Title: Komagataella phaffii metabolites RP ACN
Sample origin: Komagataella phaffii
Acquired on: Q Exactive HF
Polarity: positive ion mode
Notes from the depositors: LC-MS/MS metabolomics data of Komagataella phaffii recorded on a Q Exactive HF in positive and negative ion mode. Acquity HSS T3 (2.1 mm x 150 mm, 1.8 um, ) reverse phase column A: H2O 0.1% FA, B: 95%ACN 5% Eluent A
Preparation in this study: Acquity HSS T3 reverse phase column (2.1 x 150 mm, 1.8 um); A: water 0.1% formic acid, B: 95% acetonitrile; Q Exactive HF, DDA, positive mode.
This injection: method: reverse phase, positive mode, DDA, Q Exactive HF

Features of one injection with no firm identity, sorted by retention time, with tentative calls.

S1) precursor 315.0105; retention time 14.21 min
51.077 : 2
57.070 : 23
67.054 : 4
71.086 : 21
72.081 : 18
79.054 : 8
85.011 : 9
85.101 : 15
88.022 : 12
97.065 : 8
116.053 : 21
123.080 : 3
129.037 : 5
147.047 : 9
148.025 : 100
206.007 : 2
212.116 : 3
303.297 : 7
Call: By mass alone: 97.065 C6H9O+, 85.101 C6H13+, 79.054 C6H7+, 72.081 C4H10N+, 71.086 C5H11+, 57.070 C4H9+. Ranked ion formulas (unconfirmed): C11H11N2O5S2+ (80% of fragment height).

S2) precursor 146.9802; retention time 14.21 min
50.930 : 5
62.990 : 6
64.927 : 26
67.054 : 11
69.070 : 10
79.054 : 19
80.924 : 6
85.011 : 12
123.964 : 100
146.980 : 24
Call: No annotation.

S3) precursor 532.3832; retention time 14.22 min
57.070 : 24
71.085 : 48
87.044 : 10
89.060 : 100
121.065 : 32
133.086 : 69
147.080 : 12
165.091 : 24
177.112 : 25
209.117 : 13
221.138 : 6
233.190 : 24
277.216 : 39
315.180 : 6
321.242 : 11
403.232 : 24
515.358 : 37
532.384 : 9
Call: Likely CC(C)(C)CC(C)(C)c1ccc(OCCOCCOCCOCCOCCOCCOCCO)cc1 (C28H50O8, [M+NH4]+). Likely class: Benzene and substituted derivatives.
Peak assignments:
57.070 = C4H9+ (*C(C)(C)C)
71.085 = C5H11+ (*CC(C)(C)C)
87.044 = C4H7O2+
121.065 = C8H9O+
147.080 = C10H11O+
165.091 = C10H13O2+
209.117 = C12H17O3+
233.190 = C16H25O+ (*CCOc1ccc(C(C)(C)CC(C)(C)C)cc1)
277.216 = C18H29O2+ (*CCOCCOc1ccc(C(C)(C)CC(C)(C)C)cc1)
315.180 = C16H27O6+
403.232 = C20H35O8+ (*c1ccc(OCCOCCOCCOCCOCCOCCOCCO)cc1)
515.358 = C28H51O8+
532.384 = precursor
Chance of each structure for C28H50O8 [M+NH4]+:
78% CC(C)(C)CC(C)(C)c1ccc(OCCOCCOCCOCCOCCOCCOCCO)cc1
22% none of these
